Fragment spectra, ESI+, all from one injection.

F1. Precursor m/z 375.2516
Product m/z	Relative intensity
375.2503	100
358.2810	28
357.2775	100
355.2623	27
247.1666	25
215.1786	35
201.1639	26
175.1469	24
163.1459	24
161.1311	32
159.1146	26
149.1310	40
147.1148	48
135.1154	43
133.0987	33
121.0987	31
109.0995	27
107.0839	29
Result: Ion formula probably C23H35O4+. Confidence 0.78. It comes off at 5.3 min.
Annotated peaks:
- m/z 107.0839 C8H11+
- m/z 109.0995 C8H13+
- m/z 121.0987 C9H13+
- m/z 133.0987 C10H13+
- m/z 135.1154 C10H15+
- m/z 147.1148 C11H15+
- m/z 149.1310 C11H17+
- m/z 159.1146 C12H15+
- m/z 161.1311 C12H17+
- m/z 163.1459 C12H19+
- m/z 175.1469 C13H19+
- m/z 201.1639 C15H21+
- m/z 215.1786 C16H23+
- m/z 247.1666 C16H23O2+
- m/z 375.2503 C23H35O4+ precursor

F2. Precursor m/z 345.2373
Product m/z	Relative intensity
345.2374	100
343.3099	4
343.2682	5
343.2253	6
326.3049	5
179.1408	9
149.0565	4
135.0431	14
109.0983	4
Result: Ion formula probably C20H34NaO3+. Another ion of the same compound would help confirm this. Confidence 0.70. It comes off at 6.1 min.
Annotated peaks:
- m/z 135.0431 C8H7O2+
- m/z 179.1408 C12H19O+
- m/z 345.2374 C20H34NaO3+ precursor

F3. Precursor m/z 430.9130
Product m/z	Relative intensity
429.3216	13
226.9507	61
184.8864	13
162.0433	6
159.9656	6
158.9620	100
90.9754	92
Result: Likely inorganic or metal-containing ion. Confidence 0.80. It comes off at 7.8 min.

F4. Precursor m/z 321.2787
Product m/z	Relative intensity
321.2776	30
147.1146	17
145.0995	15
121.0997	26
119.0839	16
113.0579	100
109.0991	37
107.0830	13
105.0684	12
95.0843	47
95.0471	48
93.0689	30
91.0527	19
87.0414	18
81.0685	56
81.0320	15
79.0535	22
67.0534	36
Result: Likely formula C21H36O2 ([M+H]+, ion C21H37O2+). Confidence 0.72. It comes off at 6.4 min.
Annotated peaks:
- m/z 67.0534 C5H7+
- m/z 79.0535 C6H7+
- m/z 81.0320 C5H5O+
- m/z 81.0685 C6H9+
- m/z 91.0527 C7H7+
- m/z 93.0689 C7H9+
- m/z 95.0471 C6H7O+
- m/z 95.0843 C7H11+
- m/z 105.0684 C8H9+
- m/z 107.0830 C8H11+
- m/z 109.0991 C8H13+
- m/z 113.0579 C6H9O2+
- m/z 119.0839 C9H11+
- m/z 121.0997 C9H13+
- m/z 145.0995 C11H13+
- m/z 147.1146 C11H15+
- m/z 321.2776 C21H37O2+ precursor

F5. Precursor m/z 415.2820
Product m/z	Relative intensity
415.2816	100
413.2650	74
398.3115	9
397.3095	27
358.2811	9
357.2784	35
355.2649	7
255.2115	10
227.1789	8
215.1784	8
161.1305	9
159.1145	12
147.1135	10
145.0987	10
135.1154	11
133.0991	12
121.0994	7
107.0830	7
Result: Composition C24H40NaO4+; not identified further. It comes off at 5.2 min.

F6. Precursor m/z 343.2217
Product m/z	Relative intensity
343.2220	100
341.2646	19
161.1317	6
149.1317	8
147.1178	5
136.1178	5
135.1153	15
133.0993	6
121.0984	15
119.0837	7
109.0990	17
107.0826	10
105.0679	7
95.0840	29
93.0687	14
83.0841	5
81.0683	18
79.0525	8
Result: Ion formula probably C20H32NaO3+. Another ion of the same compound would help confirm this. Confidence 0.59. It comes off at 6.2 min.
Annotated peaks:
- m/z 83.0841 C6H11+
- m/z 93.0687 C7H9+
- m/z 95.0840 C7H11+
- m/z 119.0837 C9H11+
- m/z 133.0993 C10H13+
- m/z 135.1153 C10H15+
- m/z 149.1317 C11H17+
- m/z 161.1317 C12H17+
- m/z 343.2220 C20H32NaO3+ precursor

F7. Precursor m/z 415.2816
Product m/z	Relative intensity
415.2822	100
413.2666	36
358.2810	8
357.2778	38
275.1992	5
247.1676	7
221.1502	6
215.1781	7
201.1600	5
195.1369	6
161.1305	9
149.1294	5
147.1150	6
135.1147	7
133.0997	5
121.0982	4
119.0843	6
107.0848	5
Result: Likely Deoxycholic acid, CC(CCC(=O)O)C1CCC2C3CCC4CC(O)CCC4(C)C3CC(O)C12C or a close isomer (C24H40O4, [M+Na]+). Confidence 0.87. It comes off at 5.1 min.
Possible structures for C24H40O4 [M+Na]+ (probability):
- Deoxycholic acid, CC(CCC(=O)O)C1CCC2C3CCC4CC(O)CCC4(C)C3CC(O)C12C, p=0.38
- ChenoDeoxyCholic acid, CC(CCC(=O)O)C1CCC2C3C(O)CC4CC(O)CCC4(C)C3CCC12C, p=0.08
- CC(CCC(=O)O)C1CCC2C3CCC4CC(O)CCC4(C)C3C(O)CC12C, p=0.06
- 1beta,3alpha-Dihydroxy-5beta-cholan-24-oic Acid, CC(CCC(=O)O)C1CCC2C3CCC4CC(O)CC(O)C4(C)C3CCC12C, p=0.04
- Avideoxycholic acid, CC(CCC(=O)O)C1C(O)CC2C3CCC4CC(O)CCC4(C)C3CCC21C, p=0.03
- none of these, p=0.41
Annotated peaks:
- m/z 107.0848 C8H11+
- m/z 119.0843 C9H11+
- m/z 133.0997 C10H13+
- m/z 147.1150 C11H15+
- m/z 161.1305 C12H17+
- m/z 195.1369 C12H19O2+
- m/z 215.1781 C16H23+
- m/z 247.1676 C16H23O2+
- m/z 275.1992 C18H27O2+
- m/z 357.2778 C24H37O2+ (loss of H3NaO2)
- m/z 415.2822 C24H40NaO4+ precursor

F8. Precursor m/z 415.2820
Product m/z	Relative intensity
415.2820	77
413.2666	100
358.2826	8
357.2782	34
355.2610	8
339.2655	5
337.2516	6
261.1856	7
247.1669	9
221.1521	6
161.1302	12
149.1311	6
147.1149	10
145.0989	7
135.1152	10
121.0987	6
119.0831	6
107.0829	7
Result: Composition C24H40NaO4+; not identified further. It comes off at 5.1 min.

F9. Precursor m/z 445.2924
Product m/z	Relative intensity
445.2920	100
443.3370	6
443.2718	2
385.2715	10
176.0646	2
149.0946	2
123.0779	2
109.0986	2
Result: Likely formula C25H42O5 ([M+Na]+, ion C25H42NaO5+). A better scan would help confirm this. Confidence 0.92. It comes off at 7.1 min.
Annotated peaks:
- m/z 149.0946 C10H13O+
- m/z 445.2920 C25H42NaO5+ precursor

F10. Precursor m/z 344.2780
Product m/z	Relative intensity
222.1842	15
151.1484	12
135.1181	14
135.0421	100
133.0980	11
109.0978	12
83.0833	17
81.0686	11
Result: Ion formula probably C19H38NO4+. Confidence 0.70. It comes off at 6.0 min.
Annotated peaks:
- m/z 81.0686 C6H9+
- m/z 83.0833 C6H11+
- m/z 135.0421 C8H7O2+

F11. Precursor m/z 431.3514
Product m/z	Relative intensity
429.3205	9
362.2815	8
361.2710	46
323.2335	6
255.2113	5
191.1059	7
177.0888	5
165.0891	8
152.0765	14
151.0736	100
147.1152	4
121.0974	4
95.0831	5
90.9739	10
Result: Ion formula probably C28H47O3+. Confidence 0.75. It comes off at 6.4 min.
Annotated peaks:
- m/z 95.0831 C7H11+
- m/z 147.1152 C11H15+
- m/z 151.0736 C9H11O2+
- m/z 165.0891 C10H13O2+
- m/z 177.0888 C11H13O2+
- m/z 191.1059 C12H15O2+
- m/z 361.2710 C23H37O3+ (loss of C5H10)

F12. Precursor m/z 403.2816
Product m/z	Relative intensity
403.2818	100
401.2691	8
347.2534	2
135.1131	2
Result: Ion formula probably C23H40NaO4+. A better scan would help confirm this. It comes off at 6.7 min.

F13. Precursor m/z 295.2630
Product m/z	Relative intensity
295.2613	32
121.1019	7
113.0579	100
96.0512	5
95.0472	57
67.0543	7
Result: Likely formula C19H34O2 ([M+H]+, ion C19H35O2+). Confidence 0.72. It comes off at 6.3 min.
Annotated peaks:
- m/z 67.0543 C5H7+
- m/z 95.0472 C6H7O+
- m/z 113.0579 C6H9O2+
- m/z 295.2613 C19H35O2+ precursor

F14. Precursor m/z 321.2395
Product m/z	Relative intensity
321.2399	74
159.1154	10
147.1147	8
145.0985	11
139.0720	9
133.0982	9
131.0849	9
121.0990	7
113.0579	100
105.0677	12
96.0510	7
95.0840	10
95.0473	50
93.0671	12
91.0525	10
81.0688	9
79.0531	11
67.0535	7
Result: [M+Na]+ of C18H34O3; best candidate, uncertain: 10-Oxooctadecanoic acid, CCCCCCCCC(=O)CCCCCCCCC(=O)O. Another ion of the same compound would help confirm this. Confidence 0.59. It comes off at 6.1 min.
Annotated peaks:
- m/z 67.0535 C5H7+
- m/z 79.0531 C6H7+
- m/z 81.0688 C6H9+
- m/z 95.0840 C7H11+
- m/z 113.0579 C6H9O2+
- m/z 131.0849 C10H11+
- m/z 139.0720 C6H12NaO2+
- m/z 147.1147 C11H15+
- m/z 159.1154 C12H15+
- m/z 321.2399 C18H34NaO3+ precursor

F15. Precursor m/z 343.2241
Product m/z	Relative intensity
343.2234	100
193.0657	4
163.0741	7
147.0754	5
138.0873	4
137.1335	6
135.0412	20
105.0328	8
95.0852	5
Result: Ion formula probably C22H31O3+. A better scan would help confirm this. Confidence 0.69. It comes off at 5.7 min.
Annotated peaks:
- m/z 95.0852 C7H11+
- m/z 105.0328 C7H5O+
- m/z 135.0412 C8H7O2+
- m/z 163.0741 C10H11O2+
- m/z 343.2234 C22H31O3+ precursor

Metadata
Species: Homo sapiens
Instrument: maXis
Preparation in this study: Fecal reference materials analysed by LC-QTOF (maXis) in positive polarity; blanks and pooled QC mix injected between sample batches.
Material: homogenized human fecal material
Method: positive polarity, maXis Q-TOF
Data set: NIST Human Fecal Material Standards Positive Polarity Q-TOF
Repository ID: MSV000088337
